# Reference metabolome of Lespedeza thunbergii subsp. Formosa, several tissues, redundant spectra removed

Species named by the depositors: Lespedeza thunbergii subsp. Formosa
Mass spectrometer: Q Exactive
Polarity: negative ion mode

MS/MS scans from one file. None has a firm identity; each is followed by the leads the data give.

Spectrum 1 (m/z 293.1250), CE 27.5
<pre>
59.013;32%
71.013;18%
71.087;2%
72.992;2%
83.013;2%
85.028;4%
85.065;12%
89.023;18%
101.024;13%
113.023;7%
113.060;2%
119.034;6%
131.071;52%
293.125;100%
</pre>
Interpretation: Ranked ion formulas (unconfirmed): C13H17N4O4- 0.51. Top candidate: [M-H]- of C13H18N4O4. Under C13H17N4O4-: fragments: 131.071 C6H11O3-, 71.087 C5H11-.

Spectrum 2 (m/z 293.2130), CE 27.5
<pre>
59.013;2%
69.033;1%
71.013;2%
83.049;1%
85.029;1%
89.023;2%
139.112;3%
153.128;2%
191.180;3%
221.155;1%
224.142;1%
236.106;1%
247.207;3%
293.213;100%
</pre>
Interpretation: Ion formula probably C18H29O3-. Estimated probability 0.78.
Peak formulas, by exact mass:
  293.213: C18H29O3- precursor
  247.207: C17H27O- (loss of CH2O2)
  224.142: C13H20O3-•
  221.155: C14H21O2- (loss of C4H8O)
  191.180: C14H23-
  153.128: C10H17O-
  139.112: C9H15O-

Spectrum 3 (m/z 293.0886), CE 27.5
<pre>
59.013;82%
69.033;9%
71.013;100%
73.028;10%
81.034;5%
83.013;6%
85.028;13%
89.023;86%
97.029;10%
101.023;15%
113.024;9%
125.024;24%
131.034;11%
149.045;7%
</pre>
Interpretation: Ranked ion formulas (unconfirmed): C12H13N4O5- 0.38.

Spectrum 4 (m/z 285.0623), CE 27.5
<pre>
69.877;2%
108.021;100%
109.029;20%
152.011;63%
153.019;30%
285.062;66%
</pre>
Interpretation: Ranked ion formulas (unconfirmed): C13H9N4O4- 0.16. By mass alone: 108.021 C4H2N3O-.

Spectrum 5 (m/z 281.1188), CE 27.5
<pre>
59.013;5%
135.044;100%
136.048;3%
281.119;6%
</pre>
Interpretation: Ion formula probably C18H17O3-. Estimated probability 0.50.
Peak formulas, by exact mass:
  281.119: C18H17O3- precursor
  135.044: C8H7O2-

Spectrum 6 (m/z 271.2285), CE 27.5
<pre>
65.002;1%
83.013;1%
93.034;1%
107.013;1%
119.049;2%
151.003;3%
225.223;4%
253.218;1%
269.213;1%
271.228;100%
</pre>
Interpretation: The ion is C16H31O3-.

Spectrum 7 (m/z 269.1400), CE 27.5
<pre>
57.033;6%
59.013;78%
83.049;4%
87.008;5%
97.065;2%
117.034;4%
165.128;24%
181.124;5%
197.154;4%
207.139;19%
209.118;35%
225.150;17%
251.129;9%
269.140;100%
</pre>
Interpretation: The ion is C14H21O5-. Estimated probability 1.00.
Peak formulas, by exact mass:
  269.140: C14H21O5- precursor
  251.129: C14H19O4- (loss of H2O)
  225.150: C13H21O3- (loss of CO2)
  209.118: C12H17O3- (loss of C2H4O2)
  207.139: C13H19O2- (loss of CH2O3)
  197.154: C12H21O2- (loss of C2O3)
  181.124: C11H17O2- (loss of C3H4O3)
  165.128: C11H17O-
  117.034: C8H5O-

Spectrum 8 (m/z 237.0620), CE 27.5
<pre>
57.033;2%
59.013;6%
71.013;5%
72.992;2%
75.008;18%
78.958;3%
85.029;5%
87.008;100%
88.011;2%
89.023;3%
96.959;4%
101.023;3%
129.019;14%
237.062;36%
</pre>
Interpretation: Ranked ion formulas (unconfirmed): C9H9N4O4- 0.63. Top candidate: [M-H]- of C9H10N4O4.

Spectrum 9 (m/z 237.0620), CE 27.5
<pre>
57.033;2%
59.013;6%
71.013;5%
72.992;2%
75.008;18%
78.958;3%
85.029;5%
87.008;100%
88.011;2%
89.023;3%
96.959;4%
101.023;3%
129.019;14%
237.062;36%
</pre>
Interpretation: Ranked ion formulas (unconfirmed): C9H9N4O4- 0.63. Top candidate: [M-H]- of C9H10N4O4.

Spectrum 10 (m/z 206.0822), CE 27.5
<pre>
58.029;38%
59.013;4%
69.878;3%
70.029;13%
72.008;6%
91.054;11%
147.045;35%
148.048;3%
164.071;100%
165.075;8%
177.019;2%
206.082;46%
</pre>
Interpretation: Ion formula probably C11H12NO3-. The call may need more than this one scan. Estimated probability 0.84.
Peak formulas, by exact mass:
  206.082: C11H12NO3- precursor
  164.071: C9H10NO2- (loss of C2H2O)
  147.045: C9H7O2- (loss of C2H5NO)

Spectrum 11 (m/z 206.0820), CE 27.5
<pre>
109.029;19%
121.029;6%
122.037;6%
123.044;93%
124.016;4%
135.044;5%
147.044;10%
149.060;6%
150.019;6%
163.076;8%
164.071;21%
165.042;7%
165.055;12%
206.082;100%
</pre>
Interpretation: Ion C11H12NO3-, likely [M-H]- of C11H13NO3; structure open. Estimated probability 0.85.
Peak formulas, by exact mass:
  206.082: C11H12NO3- precursor
  165.055: C9H9O3- (loss of C2H3N)
  164.071: C9H10NO2- (loss of C2H2O)
  163.076: C10H11O2- (loss of HNCO)
  150.019: C7H4NO3- (loss of C4H8)
  149.060: C9H9O2- (loss of C2H3NO)
  123.044: C7H7O2- (loss of C4H5NO)

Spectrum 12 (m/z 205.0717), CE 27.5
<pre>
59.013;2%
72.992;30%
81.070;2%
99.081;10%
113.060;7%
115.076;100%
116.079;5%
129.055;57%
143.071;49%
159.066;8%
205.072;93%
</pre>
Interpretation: Ion formula probably C8H13O6-. The call may need more than this one scan. Estimated probability 0.82.
Peak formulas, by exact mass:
  205.072: C8H13O6- precursor
  159.066: C7H11O4- (loss of CH2O2)
  143.071: C7H11O3- (loss of CH2O3)
  129.055: C6H9O3- (loss of C2H4O3)
  115.076: C6H11O2- (loss of C2H2O4)
  113.060: C6H9O2- (loss of C2H4O4)

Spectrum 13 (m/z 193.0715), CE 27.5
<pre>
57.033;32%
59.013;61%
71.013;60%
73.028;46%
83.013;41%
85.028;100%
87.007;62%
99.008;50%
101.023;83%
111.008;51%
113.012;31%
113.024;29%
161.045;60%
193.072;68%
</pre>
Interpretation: Ion formula probably C7H13O6-. The call may need more than this one scan.

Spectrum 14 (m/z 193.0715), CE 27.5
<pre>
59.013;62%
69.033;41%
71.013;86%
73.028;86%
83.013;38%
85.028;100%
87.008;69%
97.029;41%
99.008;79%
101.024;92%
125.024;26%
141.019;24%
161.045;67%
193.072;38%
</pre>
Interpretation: Ion formula probably C7H13O6-. The call may need more than this one scan.

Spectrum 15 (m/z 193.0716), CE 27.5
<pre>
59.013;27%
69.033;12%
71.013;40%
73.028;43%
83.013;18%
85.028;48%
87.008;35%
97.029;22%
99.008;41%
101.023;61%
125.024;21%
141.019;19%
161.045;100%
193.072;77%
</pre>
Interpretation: Ion formula probably C7H13O6-. The call may need more than this one scan.
